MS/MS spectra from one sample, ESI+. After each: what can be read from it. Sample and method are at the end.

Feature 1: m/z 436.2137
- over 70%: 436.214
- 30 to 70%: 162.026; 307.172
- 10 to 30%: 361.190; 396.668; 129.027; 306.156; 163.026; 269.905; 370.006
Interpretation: Likely formula C18H33N3O7S ([M+H]+, ion C18H34N3O7S+). This scan alone may not settle the call. Confidence 0.74. Elutes at 129 s.
Fragment ions: m/z 163.026 C5H7O6+; m/z 307.172 C13H27N2O4S+; m/z 436.214 precursor
Chance of each structure for C18H33N3O7S [M+H]+: CCC(O)CCCCCSCC(NC(=O)CCC(N)C(=O)O)C(=O)NCC(=O)O (in silico), p=0.06; NC(CCC(=O)NC(CSCCCCCCCCO)C(=O)NCC(=O)O)C(=O)O (in silico), p=0.05; something else, p=0.89

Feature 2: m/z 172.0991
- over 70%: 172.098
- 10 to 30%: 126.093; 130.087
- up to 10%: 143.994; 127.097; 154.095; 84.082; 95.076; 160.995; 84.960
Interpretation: Likely formula C8H13NO3 ([M+H]+, ion C8H14NO3+). This scan alone may not settle the call. Confidence 0.80. Elutes at 116 s.
Fragment ions: m/z 84.082 C5H10N+; m/z 126.093 C7H12NO+; m/z 130.087 C6H12NO2+; m/z 172.098 precursor

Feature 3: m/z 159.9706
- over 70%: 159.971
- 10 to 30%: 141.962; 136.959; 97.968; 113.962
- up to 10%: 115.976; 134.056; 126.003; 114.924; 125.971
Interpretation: Ion formula probably C4H2NO4S+. This scan alone may not settle the call. Elutes at 64 s.

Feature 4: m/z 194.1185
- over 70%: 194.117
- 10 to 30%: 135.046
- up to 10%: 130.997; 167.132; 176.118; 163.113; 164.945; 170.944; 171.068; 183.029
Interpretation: Ion formula probably C11H16NO2+. Elutes at 93 s.

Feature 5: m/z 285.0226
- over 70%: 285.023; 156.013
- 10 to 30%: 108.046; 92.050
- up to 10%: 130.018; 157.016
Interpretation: [M+H]+ of C10H9ClN4O2S; best candidate, uncertain: Sulfachloropyridazine, Nc1ccc(S(=O)(=O)Nc2ccc(Cl)nn2)cc1. Class: Benzene and substituted derivatives. Confidence 0.61. Elutes at 129 s.
Fragment ions: m/z 92.050 C6H6N+; m/z 108.046 C6H6NO+; m/z 130.018 C4H5ClN3+; m/z 156.013 C6H6NO2S+; m/z 285.023 precursor
Chance of each structure for C10H9ClN4O2S [M+H]+: Sulfachloropyridazine, Nc1ccc(S(=O)(=O)Nc2ccc(Cl)nn2)cc1, p=0.61; Sulfaclozine, Nc1ccc(S(=O)(=O)Nc2cncc(Cl)n2)cc1, p=0.04; something else, p=0.35

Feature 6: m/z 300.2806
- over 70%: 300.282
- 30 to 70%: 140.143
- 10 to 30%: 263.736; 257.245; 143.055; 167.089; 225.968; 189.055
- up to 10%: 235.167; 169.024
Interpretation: No confident match or formula. Elutes at 141 s.

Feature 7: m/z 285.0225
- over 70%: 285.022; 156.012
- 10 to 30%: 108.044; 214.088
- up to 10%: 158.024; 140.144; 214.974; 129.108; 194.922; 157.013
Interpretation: [M+H]+ of C10H9ClN4O2S; probably Sulfaclozine, Nc1ccc(S(=O)(=O)Nc2cncc(Cl)n2)cc1 or a near isomer. Class: Benzene and substituted derivatives. Confidence 0.83. Elutes at 130 s.
Fragment ions: m/z 108.044 C6H6NO+; m/z 156.012 C6H6NO2S+; m/z 285.022 precursor
Chance of each structure for C10H9ClN4O2S [M+H]+: Sulfaclozine, Nc1ccc(S(=O)(=O)Nc2cncc(Cl)n2)cc1, p=0.33; Sulfachloropyridazine, Nc1ccc(S(=O)(=O)Nc2ccc(Cl)nn2)cc1, p=0.31; sulfachlorpyrazine, Nc1ccc(S(=O)(=O)Nc2cnc(Cl)cn2)cc1, p=0.04; something else, p=0.32

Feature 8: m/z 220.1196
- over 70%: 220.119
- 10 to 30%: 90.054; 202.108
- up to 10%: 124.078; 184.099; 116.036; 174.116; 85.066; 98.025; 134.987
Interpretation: [M+H]+ of C9H17NO5, probably pantothenic acid, CC(C)(CO)C(O)C(=O)NCCC(=O)O. Class: Organooxygen compounds. Confidence 0.89. Elutes at 92 s.
Fragment ions: m/z 85.066 C5H9O+; m/z 90.054 C3H8NO2+; m/z 98.025 C4H4NO2+; m/z 116.036 C4H6NO3+; m/z 174.116 C8H16NO3+; m/z 184.099 C9H14NO3+; m/z 202.108 C9H16NO4+; m/z 220.119 precursor
Chance of each structure for C9H17NO5 [M+H]+: pantothenic acid, CC(C)(CO)C(O)C(=O)NCCC(=O)O, p=0.89; something else, p=0.11

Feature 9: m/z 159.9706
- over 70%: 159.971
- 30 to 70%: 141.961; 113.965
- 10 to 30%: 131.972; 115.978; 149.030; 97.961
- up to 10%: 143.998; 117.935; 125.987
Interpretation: Ion formula probably C4H2NO4S+. Elutes at 73 s.

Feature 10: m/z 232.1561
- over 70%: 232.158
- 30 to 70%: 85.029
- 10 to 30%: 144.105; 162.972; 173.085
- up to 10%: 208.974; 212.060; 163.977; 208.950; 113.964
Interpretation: Composition C11H22NO4+; not identified further. This scan alone may not settle the call. Elutes at 91 s.

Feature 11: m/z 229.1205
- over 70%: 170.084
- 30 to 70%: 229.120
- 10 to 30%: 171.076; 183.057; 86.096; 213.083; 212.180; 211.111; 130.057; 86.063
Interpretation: Composition C10H17N2O4+; not identified further. Class: Carboxylic acids and derivatives. This scan alone may not settle the call. Confidence 0.92. Elutes at 102 s.
Fragment ions: m/z 86.096 C5H12N+; m/z 170.084 C8H12NO3+; m/z 171.076 C7H11N2O3+; m/z 211.111 C10H15N2O3+; m/z 229.120 precursor

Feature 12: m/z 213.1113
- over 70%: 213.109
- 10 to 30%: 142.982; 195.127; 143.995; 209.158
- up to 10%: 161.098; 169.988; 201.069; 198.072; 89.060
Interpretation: Small ions: 89.060 C4H9O2+. Elutes at 141 s.

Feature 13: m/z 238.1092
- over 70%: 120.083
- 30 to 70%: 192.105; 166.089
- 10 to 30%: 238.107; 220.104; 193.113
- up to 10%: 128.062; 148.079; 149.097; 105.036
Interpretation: Likely formula C12H15NO4 ([M+H]+, ion C12H16NO4+). Class: Carboxylic acids and derivatives. Confidence 0.94. Elutes at 126 s.
Fragment ions: m/z 105.036 C7H5O+; m/z 120.083 C8H10N+; m/z 149.097 C10H13O+; m/z 192.105 C11H14NO2+; m/z 238.107 precursor
Chance of each structure for C12H15NO4 [M+H]+: N-lactoyl-phenylalanine, CC(O)C(=O)NC(Cc1ccccc1)C(=O)O, p=0.30; 3-hydroxypropionyl phenylalanine, O=C(CCO)NC(Cc1ccccc1)C(=O)O, p=0.07; something else, p=0.63

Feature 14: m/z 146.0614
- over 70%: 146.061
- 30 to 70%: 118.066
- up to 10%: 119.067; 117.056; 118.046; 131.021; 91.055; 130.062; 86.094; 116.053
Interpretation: Composition C9H8NO+; not identified further. Class: Indoles and derivatives. This scan alone may not settle the call. Confidence 0.96. Elutes at 100 s.
Fragment ions: m/z 91.055 C7H7+; m/z 118.066 C8H8N+; m/z 146.061 precursor

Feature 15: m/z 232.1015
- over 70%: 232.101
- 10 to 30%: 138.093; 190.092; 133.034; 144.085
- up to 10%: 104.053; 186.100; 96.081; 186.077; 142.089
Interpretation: Ion formula probably C10H18NO3S+. Class: Carboxylic acids and derivatives. Confidence 0.77. Elutes at 138 s.
Fragment ions: m/z 96.081 C6H10N+; m/z 104.053 C4H10NS+; m/z 133.034 C5H9O2S+; m/z 138.093 C8H12NO+; m/z 144.085 C7H14NS+; m/z 190.092 C8H16NO2S+
Chance of each structure for C10H17NO3S [M+H]+: CSCCC(NC(C)=CC(C)=O)C(=O)O (in silico), p=0.19; something else, p=0.81

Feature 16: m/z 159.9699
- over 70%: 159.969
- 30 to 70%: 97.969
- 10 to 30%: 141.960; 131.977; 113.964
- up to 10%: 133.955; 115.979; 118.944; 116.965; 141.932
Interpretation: Likely inorganic or metal-containing ion. Confidence 0.80. Elutes at 81 s.

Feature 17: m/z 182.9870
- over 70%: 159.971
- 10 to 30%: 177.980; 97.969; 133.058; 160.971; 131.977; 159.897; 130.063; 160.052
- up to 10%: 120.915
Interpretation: Likely inorganic or metal-containing ion. Confidence 0.80. Elutes at 123 s.

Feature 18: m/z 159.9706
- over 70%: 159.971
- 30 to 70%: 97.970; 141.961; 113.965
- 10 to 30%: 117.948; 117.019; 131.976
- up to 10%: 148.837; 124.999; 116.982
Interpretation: Likely inorganic or metal-containing ion. Confidence 0.80. Elutes at 72 s.

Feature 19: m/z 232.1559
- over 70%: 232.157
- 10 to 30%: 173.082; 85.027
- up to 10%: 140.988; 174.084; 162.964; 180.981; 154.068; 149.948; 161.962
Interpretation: Composition C11H22NO4+; not identified further. This scan alone may not settle the call. Elutes at 92 s.

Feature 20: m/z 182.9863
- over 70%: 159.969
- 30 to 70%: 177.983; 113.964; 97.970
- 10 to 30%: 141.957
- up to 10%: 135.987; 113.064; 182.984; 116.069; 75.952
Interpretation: Likely inorganic or metal-containing ion. Confidence 0.80. Elutes at 90 s.

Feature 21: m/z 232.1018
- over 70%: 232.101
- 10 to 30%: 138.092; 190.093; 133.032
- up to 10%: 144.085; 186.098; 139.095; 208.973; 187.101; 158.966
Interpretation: Ion formula probably C10H18NO3S+. This scan alone may not settle the call. Confidence 0.76. Elutes at 140 s.
Fragment ions: m/z 133.032 C5H9O2S+; m/z 138.092 C8H12NO+; m/z 144.085 C7H14NS+; m/z 186.098 C9H16NOS+; m/z 190.093 C8H16NO2S+; m/z 232.101 precursor
Chance of each structure for C10H17NO3S [M+H]+: CSCCC(NC(C)=CC(C)=O)C(=O)O (in silico), p=0.13; something else, p=0.87

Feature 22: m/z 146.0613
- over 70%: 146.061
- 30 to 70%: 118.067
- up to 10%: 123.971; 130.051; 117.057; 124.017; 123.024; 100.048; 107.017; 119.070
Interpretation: Composition C9H8NO+; not identified further. This scan alone may not settle the call. Confidence 0.96. Elutes at 101 s.
Fragment ions: m/z 118.067 C8H8N+; m/z 146.061 precursor

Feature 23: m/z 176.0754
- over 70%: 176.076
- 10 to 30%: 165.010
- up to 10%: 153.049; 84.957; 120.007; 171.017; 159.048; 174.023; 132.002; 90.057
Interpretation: Ion formula probably C7H14NO2S+. This scan alone may not settle the call. Elutes at 91 s.

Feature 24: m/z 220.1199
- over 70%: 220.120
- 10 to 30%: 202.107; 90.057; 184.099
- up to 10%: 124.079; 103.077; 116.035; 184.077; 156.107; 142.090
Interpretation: [M+H]+ of C9H17NO5, probably pantothenic acid, CC(C)(CO)C(O)C(=O)NCCC(=O)O. Class: Organooxygen compounds. This scan alone may not settle the call. Confidence 0.87. Elutes at 91 s.
Fragment ions: m/z 90.057 C3H8NO2+; m/z 103.077 C5H11O2+; m/z 116.035 C4H6NO3+; m/z 184.099 C9H14NO3+; m/z 202.107 C9H16NO4+; m/z 220.120 precursor
Chance of each structure for C9H17NO5 [M+H]+: pantothenic acid, CC(C)(CO)C(O)C(=O)NCCC(=O)O, p=0.87; something else, p=0.13

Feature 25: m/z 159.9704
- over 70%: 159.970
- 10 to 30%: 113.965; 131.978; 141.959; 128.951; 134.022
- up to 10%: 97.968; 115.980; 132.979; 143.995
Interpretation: Ion formula probably C4H2NO4S+. This scan alone may not settle the call. Elutes at 77 s.

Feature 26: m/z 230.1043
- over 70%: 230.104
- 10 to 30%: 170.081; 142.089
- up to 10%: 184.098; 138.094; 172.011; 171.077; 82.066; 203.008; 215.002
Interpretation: Ion formula probably C10H16NO5+. This scan alone may not settle the call. Elutes at 114 s.

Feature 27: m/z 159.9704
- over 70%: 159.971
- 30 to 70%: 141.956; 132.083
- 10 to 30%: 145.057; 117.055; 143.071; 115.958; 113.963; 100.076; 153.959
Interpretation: Likely inorganic or metal-containing ion. This scan alone may not settle the call. Confidence 0.72. Elutes at 97 s.

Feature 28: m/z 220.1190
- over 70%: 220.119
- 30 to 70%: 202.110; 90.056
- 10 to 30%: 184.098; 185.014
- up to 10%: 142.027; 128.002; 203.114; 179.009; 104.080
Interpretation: Tentatively pantothenic acid, CC(C)(CO)C(O)C(=O)NCCC(=O)O or a related isomer (C9H17NO5, [M+H]+). Confidence 0.55. Elutes at 89 s.
Fragment ions: m/z 90.056 C3H8NO2+; m/z 184.098 C9H14NO3+; m/z 202.110 C9H16NO4+; m/z 220.119 precursor
Chance of each structure for C9H17NO5 [M+H]+: pantothenic acid, CC(C)(CO)C(O)C(=O)NCCC(=O)O, p=0.33; Hyacinthacine c4, CC1C(O)C(O)C2C(O)C(O)C(CO)N12, p=0.03; something else, p=0.64

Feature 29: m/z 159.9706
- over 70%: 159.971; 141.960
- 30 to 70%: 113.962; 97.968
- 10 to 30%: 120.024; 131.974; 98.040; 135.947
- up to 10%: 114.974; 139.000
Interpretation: Likely inorganic or metal-containing ion. Confidence 0.80. Elutes at 66 s.

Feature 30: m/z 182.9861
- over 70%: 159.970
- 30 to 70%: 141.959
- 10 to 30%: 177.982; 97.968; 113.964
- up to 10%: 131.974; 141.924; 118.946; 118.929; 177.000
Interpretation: Likely inorganic or metal-containing ion. Confidence 0.80. Elutes at 88 s.

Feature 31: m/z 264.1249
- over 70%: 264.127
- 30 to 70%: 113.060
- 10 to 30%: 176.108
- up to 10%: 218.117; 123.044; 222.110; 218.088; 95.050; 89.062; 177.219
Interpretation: Ion formula probably C14H18NO4+. This scan alone may not settle the call. Confidence 0.72. Elutes at 132 s.
Fragment ions: m/z 95.050 C6H7O+; m/z 113.060 C6H9O2+; m/z 123.044 C7H7O2+; m/z 176.108 C11H14NO+; m/z 218.117 C13H16NO2+; m/z 264.127 precursor

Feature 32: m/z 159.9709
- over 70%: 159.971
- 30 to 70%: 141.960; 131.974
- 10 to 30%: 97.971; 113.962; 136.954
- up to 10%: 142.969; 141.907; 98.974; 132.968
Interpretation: Likely inorganic or metal-containing ion. Confidence 0.80. Elutes at 65 s.

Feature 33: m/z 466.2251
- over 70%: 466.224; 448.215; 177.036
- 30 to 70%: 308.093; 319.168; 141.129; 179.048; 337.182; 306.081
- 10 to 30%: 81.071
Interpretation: Ion formula probably C19H36N3O8S+. This scan alone may not settle the call. Confidence 0.74. Elutes at 122 s.
Fragment ions: m/z 81.071 C6H9+; m/z 141.129 C9H17O+; m/z 308.093 C10H18N3O6S+; m/z 337.182 C14H29N2O5S+; m/z 448.215 C19H34N3O7S+; m/z 466.224 precursor
Chance of each structure for C19H35N3O8S [M+H]+: CCCCCC(O)C(CCO)SCC(NC(=O)CCC(N)C(=O)O)C(=O)NCC(=O)O, p=0.22; something else, p=0.78

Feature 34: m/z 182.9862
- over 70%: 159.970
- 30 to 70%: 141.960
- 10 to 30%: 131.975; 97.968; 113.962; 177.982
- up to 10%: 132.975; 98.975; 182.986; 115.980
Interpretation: Likely inorganic or metal-containing ion. Confidence 0.80. Elutes at 87 s.

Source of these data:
Species: Mus musculus
Acquired on: Bruker impact HD (Q-TOF)
Run details: time: embryonic day 17.5; material: fetal brain
Data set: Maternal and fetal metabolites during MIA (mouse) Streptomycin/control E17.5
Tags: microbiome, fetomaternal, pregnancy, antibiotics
